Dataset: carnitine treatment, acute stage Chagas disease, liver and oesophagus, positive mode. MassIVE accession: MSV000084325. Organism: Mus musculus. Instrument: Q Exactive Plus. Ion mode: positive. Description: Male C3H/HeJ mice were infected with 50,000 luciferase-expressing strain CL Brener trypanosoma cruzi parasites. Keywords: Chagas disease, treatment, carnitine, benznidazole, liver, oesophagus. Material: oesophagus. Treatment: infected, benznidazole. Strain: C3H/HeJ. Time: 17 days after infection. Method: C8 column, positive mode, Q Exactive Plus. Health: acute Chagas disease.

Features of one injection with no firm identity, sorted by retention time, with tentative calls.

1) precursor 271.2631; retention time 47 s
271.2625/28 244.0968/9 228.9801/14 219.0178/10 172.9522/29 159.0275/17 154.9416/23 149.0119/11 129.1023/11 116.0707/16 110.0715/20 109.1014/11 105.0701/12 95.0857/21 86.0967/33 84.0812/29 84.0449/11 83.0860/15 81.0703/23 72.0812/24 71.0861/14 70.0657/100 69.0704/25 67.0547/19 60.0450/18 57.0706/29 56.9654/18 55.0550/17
Low-mass fragments fit 83.0860 C6H11+, 71.0861 C5H11+, 70.0657 C4H8N+, 69.0704 C5H9+, 67.0547 C5H7+, 60.0450 C2H6NO+, 57.0706 C4H9+, 55.0550 C4H7+.

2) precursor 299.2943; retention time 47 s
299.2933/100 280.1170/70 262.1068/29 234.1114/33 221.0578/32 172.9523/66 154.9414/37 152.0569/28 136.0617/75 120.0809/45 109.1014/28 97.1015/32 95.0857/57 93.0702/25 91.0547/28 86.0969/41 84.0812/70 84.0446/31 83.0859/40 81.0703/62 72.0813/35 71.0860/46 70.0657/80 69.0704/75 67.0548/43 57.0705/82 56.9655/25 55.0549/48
Low-mass fragments fit 97.1015 C7H13+, 95.0857 C7H11+, 93.0702 C7H9+, 91.0547 C7H7+, 86.0969 C5H12N+, 84.0812 C5H10N+, 84.0446 C4H6NO+, 83.0859 C6H11+, 81.0703 C6H9+, 72.0813 C4H10N+, 71.0860 C5H11+, 70.0657 C4H8N+, 69.0704 C5H9+, 67.0548 C5H7+, 57.0705 C4H9+, 55.0549 C4H7+.

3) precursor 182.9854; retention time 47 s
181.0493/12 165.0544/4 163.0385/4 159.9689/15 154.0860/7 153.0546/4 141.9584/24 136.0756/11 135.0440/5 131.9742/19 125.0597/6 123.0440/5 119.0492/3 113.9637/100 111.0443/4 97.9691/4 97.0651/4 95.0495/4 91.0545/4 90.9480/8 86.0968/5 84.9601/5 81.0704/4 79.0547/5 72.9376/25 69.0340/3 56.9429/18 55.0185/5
Reads as iron adduct ion (FeC5H7N2O2+). Confidence 0.76.

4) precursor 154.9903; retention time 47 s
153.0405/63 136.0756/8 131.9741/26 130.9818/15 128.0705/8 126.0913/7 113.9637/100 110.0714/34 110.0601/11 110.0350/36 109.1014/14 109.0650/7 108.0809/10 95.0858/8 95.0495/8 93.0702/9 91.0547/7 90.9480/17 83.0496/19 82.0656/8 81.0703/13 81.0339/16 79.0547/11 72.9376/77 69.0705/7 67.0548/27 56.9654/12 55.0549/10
Reads as iron adduct ion (FeC4H7N2O+). Confidence 0.94.

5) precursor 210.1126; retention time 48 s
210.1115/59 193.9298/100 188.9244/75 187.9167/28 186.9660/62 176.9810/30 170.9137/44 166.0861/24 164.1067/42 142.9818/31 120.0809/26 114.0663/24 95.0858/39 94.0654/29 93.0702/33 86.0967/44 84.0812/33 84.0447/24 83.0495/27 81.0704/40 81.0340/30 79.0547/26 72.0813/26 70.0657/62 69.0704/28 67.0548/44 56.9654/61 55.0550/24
Ion formula C11H16NO3+; adduct and structure open. A better scan would help confirm this. Confidence 0.95.
Peak assignments: 55.0550 C4H7+ loss of C7H9NO3; 67.0548 C5H7+ loss of C6H9NO3; 69.0704 C5H9+ loss of C6H7NO3; 70.0657 C4H8N+ loss of C7H8O3; 72.0813 C4H10N+ loss of C7H6O3; 79.0547 C6H7+ loss of C5H9NO3; 81.0340 C5H5O+ loss of C6H11NO2; 81.0704 C6H9+ loss of C5H7NO3; 83.0495 C5H7O+ loss of C6H9NO2; 84.0447 C4H6NO+ loss of C7H10O2; 84.0812 C5H10N+ loss of C6H6O3; 86.0967 C5H12N+ loss of C6H4O3; 93.0702 C7H9+ loss of C4H7NO3; 94.0654 C6H8N+ loss of C5H8O3; 95.0858 C7H11+ loss of C4H5NO3; 120.0809 C8H10N+ loss of C3H6O3; 164.1067 C10H14NO+ loss of CH2O2; 166.0861 C9H12NO2+ loss of C2H4O; 210.1115 precursor

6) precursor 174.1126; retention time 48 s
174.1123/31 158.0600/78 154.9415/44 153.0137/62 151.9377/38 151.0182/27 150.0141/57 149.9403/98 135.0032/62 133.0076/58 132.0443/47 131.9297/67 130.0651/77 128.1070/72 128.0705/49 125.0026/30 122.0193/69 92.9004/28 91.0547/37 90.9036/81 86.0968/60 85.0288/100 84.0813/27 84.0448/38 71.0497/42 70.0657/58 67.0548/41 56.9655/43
Ion C8H16NO3+, likely [M+H]+ of C8H15NO3; structure open. Much of the strong signal is not assigned to this ion.

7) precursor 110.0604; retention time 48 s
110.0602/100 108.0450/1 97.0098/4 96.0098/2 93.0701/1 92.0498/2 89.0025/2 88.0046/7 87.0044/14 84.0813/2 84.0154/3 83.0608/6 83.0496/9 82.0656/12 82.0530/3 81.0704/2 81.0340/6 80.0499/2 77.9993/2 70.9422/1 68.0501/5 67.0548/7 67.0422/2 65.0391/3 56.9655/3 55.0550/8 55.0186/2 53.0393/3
Best ion formula, uncertain: C6H8NO+. A better scan would help confirm this. Confidence 0.88.
Peak assignments: 53.0393 C4H5+ loss of C2H3NO; 55.0186 C3H3O+ loss of C3H5N; 55.0550 C4H7+ loss of C2HNO; 65.0391 C5H5+ loss of CH3NO; 67.0548 C5H7+ loss of HNCO; 68.0501 C4H6N+ loss of C2H2O; 80.0499 C5H6N+ loss of CH2O; 81.0340 C5H5O+ loss of CH3N; 82.0656 C5H8N+ loss of CO; 83.0496 C5H7O+ loss of HCN; 92.0498 C6H6N+ loss of H2O; 110.0602 precursor

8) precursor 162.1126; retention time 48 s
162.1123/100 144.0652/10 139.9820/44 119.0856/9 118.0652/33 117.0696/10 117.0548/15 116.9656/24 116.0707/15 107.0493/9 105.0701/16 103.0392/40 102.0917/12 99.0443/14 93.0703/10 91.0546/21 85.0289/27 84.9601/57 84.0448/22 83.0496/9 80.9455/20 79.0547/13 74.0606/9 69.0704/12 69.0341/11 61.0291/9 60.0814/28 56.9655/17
Ion formula C7H16NO3+; adduct and structure open. A better scan would help confirm this. Confidence 0.91.
Peak assignments: 60.0814 C3H10N+ loss of C4H6O3; 61.0291 C2H5O2+ loss of C5H11NO; 69.0341 C4H5O+ loss of C3H11NO2; 69.0704 C5H9+ loss of C2H7NO3; 74.0606 C3H8NO+ loss of C4H8O2; 79.0547 C6H7+ loss of CH9NO3; 83.0496 C5H7O+ loss of C2H9NO2; 84.0448 C4H6NO+ loss of C3H10O2; 85.0289 C4H5O2+ loss of C3H11NO; 91.0546 C7H7+ loss of H9NO3; 99.0443 C5H7O2+ loss of C2H9NO; 102.0917 C5H12NO+ loss of C2H4O2; 103.0392 C4H7O3+ loss of C3H9N; 116.0707 C5H10NO2+ loss of C2H6O; 117.0548 C5H9O3+ loss of C2H7N; 162.1123 precursor

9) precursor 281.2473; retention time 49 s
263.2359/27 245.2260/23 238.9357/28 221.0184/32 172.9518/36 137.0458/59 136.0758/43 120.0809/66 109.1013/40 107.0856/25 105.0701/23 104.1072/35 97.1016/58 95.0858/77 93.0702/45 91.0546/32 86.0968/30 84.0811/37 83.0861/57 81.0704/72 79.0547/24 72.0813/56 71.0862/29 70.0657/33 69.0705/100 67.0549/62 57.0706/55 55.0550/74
Neutral losses: 2 H2O to 245.2260. Low-mass fragments fit 109.1013 C8H13+, 107.0856 C8H11+, 97.1016 C7H13+, 95.0858 C7H11+, 93.0702 C7H9+, 83.0861 C6H11+, 81.0704 C6H9+, 79.0547 C6H7+, 72.0813 C4H10N+, 71.0862 C5H11+, 70.0657 C4H8N+, 69.0705 C5H9+, 67.0549 C5H7+, 57.0706 C4H9+, 55.0550 C4H7+.

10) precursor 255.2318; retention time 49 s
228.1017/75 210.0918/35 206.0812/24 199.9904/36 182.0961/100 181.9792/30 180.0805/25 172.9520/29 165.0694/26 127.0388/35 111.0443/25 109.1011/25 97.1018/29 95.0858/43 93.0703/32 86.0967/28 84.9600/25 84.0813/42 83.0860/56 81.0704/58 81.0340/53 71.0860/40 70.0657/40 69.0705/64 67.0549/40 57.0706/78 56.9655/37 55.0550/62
Low-mass fragments fit 109.1011 C8H13+, 97.1018 C7H13+, 95.0858 C7H11+, 83.0860 C6H11+, 81.0704 C6H9+, 71.0860 C5H11+, 69.0705 C5H9+, 67.0549 C5H7+, 57.0706 C4H9+, 55.0550 C4H7+.

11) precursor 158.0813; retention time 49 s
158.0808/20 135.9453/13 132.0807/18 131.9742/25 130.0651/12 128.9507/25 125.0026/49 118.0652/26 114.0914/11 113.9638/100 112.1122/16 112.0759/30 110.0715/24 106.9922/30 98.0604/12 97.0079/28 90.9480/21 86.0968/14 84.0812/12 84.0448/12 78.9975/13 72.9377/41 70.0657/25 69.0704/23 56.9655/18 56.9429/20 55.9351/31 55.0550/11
Best ion formula, uncertain: C7H12NO3+. This spectrum alone may not be enough to confirm it. Much of the strong signal is not assigned to this ion.

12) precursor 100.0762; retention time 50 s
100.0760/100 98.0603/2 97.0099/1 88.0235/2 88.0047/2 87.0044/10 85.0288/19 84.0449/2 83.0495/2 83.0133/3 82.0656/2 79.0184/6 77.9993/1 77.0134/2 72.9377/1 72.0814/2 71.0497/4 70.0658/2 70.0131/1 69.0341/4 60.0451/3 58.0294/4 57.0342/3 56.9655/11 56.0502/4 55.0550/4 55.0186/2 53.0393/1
Ion formula C5H10NO+; adduct and structure open.

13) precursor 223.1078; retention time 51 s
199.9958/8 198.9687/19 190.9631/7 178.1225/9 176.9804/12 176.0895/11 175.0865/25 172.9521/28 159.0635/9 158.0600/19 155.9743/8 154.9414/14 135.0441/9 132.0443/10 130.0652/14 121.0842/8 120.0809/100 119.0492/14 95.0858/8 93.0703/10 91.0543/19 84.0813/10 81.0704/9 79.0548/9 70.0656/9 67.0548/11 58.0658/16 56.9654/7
Ion C11H15N2O3+, likely [M+H]+ of C11H14N2O3; structure open. A better scan would help confirm this. Confidence 0.87.
Structure candidates for C11H14N2O3 [M+H]+, most likely first: Glycyl-phenylalanine, NCC(=O)NC(Cc1ccccc1)C(=O)O 47%; none of these 53%
Peak assignments: 58.0658 C3H8N+ loss of C8H7NO3; 67.0548 C5H7+ loss of C6H8N2O3; 70.0656 C4H8N+ loss of C7H7NO3; 79.0548 C6H7+ loss of C5H8N2O3; 81.0704 C6H9+ loss of C5H6N2O3; 84.0813 C5H10N+ loss of C6H5NO3; 91.0543 C7H7+ loss of C4H8N2O3; 93.0703 C7H9+ loss of C4H6N2O3; 95.0858 C7H11+ loss of C4H4N2O3; 119.0492 C8H7O+ loss of C3H8N2O2; 120.0809 C8H10N+ loss of C3H5NO3; 130.0652 C9H8N+ loss of C2H7NO3; 132.0443 C8H6NO+ loss of C3H9NO2; 135.0441 C8H7O2+ loss of C3H8N2O; 158.0600 C10H8NO+ loss of CH7NO2; 175.0865 C10H11N2O+ loss of CH4O2

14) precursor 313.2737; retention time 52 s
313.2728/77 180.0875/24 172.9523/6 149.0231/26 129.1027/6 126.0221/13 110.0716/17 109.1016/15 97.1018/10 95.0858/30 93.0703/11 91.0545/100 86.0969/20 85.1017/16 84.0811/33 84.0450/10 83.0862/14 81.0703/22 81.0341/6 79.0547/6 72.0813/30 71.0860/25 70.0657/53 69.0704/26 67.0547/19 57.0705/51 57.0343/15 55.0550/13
Low-mass fragments fit 110.0716 C5H8N3+, 109.1016 C8H13+, 97.1018 C7H13+, 95.0858 C7H11+, 93.0703 C7H9+, 91.0545 C7H7+, 86.0969 C5H12N+, 85.1017 C6H13+, 84.0811 C5H10N+, 84.0450 C4H6NO+, 83.0862 C6H11+, 81.0703 C6H9+, 81.0341 C5H5O+, 79.0547 C6H7+, 72.0813 C4H10N+, 71.0860 C5H11+, 70.0657 C4H8N+, 69.0704 C5H9+, 67.0547 C5H7+, 57.0705 C4H9+, 57.0343 C3H5O+, 55.0550 C4H7+.

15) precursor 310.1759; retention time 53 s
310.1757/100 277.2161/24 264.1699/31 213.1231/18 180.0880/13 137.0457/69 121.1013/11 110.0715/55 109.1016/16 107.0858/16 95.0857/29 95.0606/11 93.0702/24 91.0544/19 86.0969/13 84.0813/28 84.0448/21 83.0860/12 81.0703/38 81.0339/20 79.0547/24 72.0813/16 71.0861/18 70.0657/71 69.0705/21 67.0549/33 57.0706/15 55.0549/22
Best ion formula, uncertain: C15H24N3O4+. A better scan would help confirm this. Confidence 0.70.
Peak assignments: 55.0549 C4H7+; 57.0706 C4H9+; 67.0549 C5H7+; 69.0705 C5H9+; 70.0657 C4H8N+; 71.0861 C5H11+; 72.0813 C4H10N+; 79.0547 C6H7+; 81.0339 C5H5O+; 81.0703 C6H9+; 83.0860 C6H11+; 84.0448 C4H6NO+; 84.0813 C5H10N+; 86.0969 C5H12N+; 91.0544 C7H7+; 93.0702 C7H9+; 95.0606 C5H7N2+; 95.0857 C7H11+; 107.0858 C8H11+; 109.1016 C8H13+; 110.0715 C5H8N3+; 121.1013 C9H13+ loss of C6H11N3O4; 213.1231 C10H17N2O3+ loss of C5H7NO; 264.1699 C14H22N3O2+ loss of CH2O2; 310.1757 precursor
